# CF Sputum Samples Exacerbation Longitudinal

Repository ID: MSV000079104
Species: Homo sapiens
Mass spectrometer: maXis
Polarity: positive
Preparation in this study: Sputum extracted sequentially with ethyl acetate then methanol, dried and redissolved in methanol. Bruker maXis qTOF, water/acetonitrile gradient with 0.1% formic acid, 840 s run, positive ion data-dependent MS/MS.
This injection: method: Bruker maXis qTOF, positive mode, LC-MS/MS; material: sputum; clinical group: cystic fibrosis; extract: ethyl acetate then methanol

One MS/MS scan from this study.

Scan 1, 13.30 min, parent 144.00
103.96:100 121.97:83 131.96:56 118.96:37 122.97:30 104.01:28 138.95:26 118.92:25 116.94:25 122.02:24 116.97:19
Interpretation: Likely inorganic or metal-containing ion.
